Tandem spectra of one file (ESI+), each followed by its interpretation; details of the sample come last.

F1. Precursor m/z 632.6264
strong (>30%): 614.621 [C42H80NO+ (H2O lost)]
medium (5-30%): 266.221 263.193 262.206 613.587 264.198 268.267 632.626 [C42H82NO2+ precursor]
weak (<5%): 602.706 615.554 284.222 265.210
The ion is C42H82NO2+. A better scan would help confirm this. (p = 0.91). tR 3818 s.
Possible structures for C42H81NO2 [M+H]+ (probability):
  N-[(E,2S,3R)-3-hydroxyoctadec-4-en-2-yl]tetracos-15-enamide, CCCCCCCCC=CCCCCCCCCCCCCCC(=O)NC(C)C(O)C=CCCCCCCCCCCCCC 29%
  CCCCCCCCC=CCCCCCCCCCCCCCC(=O)NCCC(O)C=CCCCCCCCCCCCCC (in silico) 3%
  N-[(E,2R)-1-hydroxyoctadec-4-en-2-yl]tetracos-15-enamide, CCCCCCCCC=CCCCCCCCCCCCCCC(=O)NC(CO)CC=CCCCCCCCCCCCCC 3%
  not listed 65%

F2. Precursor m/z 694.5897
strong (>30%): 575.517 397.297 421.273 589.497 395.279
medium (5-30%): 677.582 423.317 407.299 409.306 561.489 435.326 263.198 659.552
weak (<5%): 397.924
The ion is C42H80NO6+. A better scan would help confirm this. tR 3823 s.

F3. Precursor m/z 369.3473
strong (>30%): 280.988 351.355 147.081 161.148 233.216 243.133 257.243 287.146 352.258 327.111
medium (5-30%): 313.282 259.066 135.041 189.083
The ion is C27H45+. A better scan would help confirm this. Much of the strong signal is not assigned to this ion. tR 3837 s.

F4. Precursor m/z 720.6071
strong (>30%): 601.504 [C38H67NO4+•] 421.309 703.533 423.330 [C25H45NO4+•]
medium (5-30%): 184.013 685.554
weak (<5%): 587.586 435.297 602.192 615.600 407.304 704.341 263.166
Tentative composition C44H82NO6+. A better scan would help confirm this. (p = 0.75). tR 3841 s.

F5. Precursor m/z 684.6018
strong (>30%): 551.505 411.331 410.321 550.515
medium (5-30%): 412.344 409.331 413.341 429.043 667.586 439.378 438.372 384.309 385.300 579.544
Reads as siloxane background ion. A better scan would help confirm this. (p = 0.93). tR 3855 s.

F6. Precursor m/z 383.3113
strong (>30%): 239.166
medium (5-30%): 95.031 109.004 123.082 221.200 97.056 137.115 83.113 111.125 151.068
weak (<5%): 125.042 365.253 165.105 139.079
The ion is C23H43O4+. A better scan would help confirm this. tR 3857 s.

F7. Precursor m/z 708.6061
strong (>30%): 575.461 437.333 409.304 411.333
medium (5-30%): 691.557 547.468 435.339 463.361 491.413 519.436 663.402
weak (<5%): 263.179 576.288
Tentative composition C43H82NO6+. A better scan would help confirm this. Much of the strong signal is not assigned to this ion. tR 3861 s.

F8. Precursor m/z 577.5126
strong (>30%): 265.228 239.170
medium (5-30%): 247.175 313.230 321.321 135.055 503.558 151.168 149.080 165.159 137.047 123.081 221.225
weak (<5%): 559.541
The ion is C37H69O4+. A better scan would help confirm this. tR 3862 s.

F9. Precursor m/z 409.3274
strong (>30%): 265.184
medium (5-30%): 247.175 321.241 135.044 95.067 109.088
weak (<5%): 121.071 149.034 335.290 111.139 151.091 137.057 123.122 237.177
The ion is C25H45O4+. A better scan would help confirm this. Much of the strong signal is not assigned to this ion. tR 3865 s.

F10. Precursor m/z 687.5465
strong (>30%): 599.538 [C40H71O3+ (CH5NaO3 lost)] 431.310 [C25H44NaO4+] 405.291
medium (5-30%): 577.529 [C39H70NaO+] 600.516 432.263 409.342 [C27H46NaO+]
weak (<5%): 383.302 406.258 578.545 403.407
Likely formula C41H76O6 ([M+Na]+, ion C41H76NaO6+). Class: Glycerolipids. A better scan would help confirm this. (p = 0.93). tR 3867 s.

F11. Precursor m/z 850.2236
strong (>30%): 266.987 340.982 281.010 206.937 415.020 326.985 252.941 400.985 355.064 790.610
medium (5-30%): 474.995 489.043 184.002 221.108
Reads as siloxane background ion. A better scan would help confirm this. (p = 0.93). tR 3869 s.

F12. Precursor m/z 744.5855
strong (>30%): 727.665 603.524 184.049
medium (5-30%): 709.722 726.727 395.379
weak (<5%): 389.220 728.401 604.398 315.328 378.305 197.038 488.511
Tentative composition C42H83NO7P+. A better scan would help confirm this. Much of the strong signal is not assigned to this ion. tR 3872 s.

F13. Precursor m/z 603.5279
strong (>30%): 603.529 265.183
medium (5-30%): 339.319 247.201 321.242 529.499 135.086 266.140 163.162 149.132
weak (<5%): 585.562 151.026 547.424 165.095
The ion is C39H71O4+. A better scan would help confirm this. Much of the strong signal is not assigned to this ion. tR 3880 s.

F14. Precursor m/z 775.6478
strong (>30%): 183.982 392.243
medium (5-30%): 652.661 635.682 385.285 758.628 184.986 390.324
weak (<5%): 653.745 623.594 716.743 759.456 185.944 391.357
Tentative composition C47H87N2O6+. Another ion of the same compound would help confirm this. tR 3889 s.

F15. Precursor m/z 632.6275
strong (>30%): 614.621 [C42H80NO+ (H2O lost)] 264.241
medium (5-30%): 602.616 282.248 615.604 [C42H79O2+ (NH3 lost)]
weak (<5%): 368.369 265.183
Tentatively the lipid Cer 42:1;O2 (C42H83NO3, [M+H-H2O]+). A better scan would help confirm this. (p = 0.57). tR 3892 s.

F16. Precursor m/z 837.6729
strong (>30%): 654.612 778.603 [C44H86NNaO6P+ (C3H9N lost)]
medium (5-30%): 146.981 [C2H5NaO4P+]
weak (<5%): 837.675 [C47H95N2NaO6P+ precursor] 614.619 632.630
Probably SM 42:1;O2, C47H95N2O6P, as [M+Na]+. (p = 0.83). tR 3895 s.

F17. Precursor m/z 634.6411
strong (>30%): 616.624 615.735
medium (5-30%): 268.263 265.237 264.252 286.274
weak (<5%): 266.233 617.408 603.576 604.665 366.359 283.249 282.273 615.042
The ion is C42H84NO2+. A better scan would help confirm this. tR 3898 s.

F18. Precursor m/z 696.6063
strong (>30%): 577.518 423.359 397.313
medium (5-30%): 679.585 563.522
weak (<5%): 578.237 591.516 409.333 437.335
The ion is C42H82NO6+. A better scan would help confirm this. tR 3908 s.

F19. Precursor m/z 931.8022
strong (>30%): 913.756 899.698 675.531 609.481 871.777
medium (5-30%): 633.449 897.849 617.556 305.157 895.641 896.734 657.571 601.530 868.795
Tentative composition C62H107O5+. Much of the strong signal is not assigned to this ion. tR 3924 s.

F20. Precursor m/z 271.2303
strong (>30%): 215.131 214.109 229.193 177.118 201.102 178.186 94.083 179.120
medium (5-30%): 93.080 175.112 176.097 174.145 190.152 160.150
No confident formula. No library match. tR 3932 s.

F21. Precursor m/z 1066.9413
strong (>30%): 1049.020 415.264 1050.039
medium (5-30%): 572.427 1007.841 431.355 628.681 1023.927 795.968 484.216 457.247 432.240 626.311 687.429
The ion is C72H124NO4+. Another ion of the same compound would help confirm this. Much of the strong signal is not assigned to this ion. tR 3933 s.

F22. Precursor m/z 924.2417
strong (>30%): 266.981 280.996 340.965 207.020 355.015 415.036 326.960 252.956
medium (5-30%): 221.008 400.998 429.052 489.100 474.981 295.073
Reads as siloxane background ion. A better scan would help confirm this. (p = 0.93). tR 3940 s.

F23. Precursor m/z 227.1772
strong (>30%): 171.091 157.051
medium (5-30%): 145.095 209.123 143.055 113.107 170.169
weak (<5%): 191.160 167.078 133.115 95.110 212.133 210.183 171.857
The ion is C17H23+. A better scan would help confirm this. Much of the strong signal is not assigned to this ion. tR 3940 s.

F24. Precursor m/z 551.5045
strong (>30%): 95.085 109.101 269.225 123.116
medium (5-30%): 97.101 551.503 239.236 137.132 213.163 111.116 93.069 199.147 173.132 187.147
Fragments with one fitting formula: 173.132 C13H17+, 137.132 C10H17+, 123.116 C9H15+, 111.116 C8H15+, 109.101 C8H13+, 97.101 C7H13+, 95.085 C7H11+, 93.069 C7H9+. No confident formula. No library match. tR 3946 s.

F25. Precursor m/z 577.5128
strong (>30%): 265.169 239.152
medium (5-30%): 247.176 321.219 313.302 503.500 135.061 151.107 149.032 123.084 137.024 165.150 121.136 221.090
The ion is C37H69O4+. A better scan would help confirm this. tR 3951 s.

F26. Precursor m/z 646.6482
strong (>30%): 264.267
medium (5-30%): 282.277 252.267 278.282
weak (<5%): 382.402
Reads as inorganic or metal-containing ion. A better scan would help confirm this. (p = 0.78). tR 3953 s.

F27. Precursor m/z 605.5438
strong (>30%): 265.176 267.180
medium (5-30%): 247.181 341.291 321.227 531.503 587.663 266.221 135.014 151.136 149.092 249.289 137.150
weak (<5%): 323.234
The ion is C39H73O4+. A better scan would help confirm this. tR 3964 s.

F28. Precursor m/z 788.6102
strong (>30%): 183.999 [C3H7NO6P+] 647.602
medium (5-30%): 771.611 770.664 491.374 185.007 599.545
weak (<5%): 603.493 545.468 393.341
Tentative composition C44H87NO8P+. Class: Glycerophospholipids. (p = 0.80). tR 3965 s.

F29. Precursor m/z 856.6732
strong (>30%): 715.645 183.980
medium (5-30%): 600.494 838.774 599.520 797.600 [C46H86O8P+ (C3H9N lost)]
weak (<5%): 716.518 574.487 687.653
Tentative composition C49H95NO8P+. A better scan would help confirm this. (p = 0.72). tR 3967 s.

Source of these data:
Source: Mus musculus
Strain: C57BL/6J
Material: lung
Method: LC-MS/MS lipidomics, HSS T3 column, Velos Orbitrap, positive mode
Project: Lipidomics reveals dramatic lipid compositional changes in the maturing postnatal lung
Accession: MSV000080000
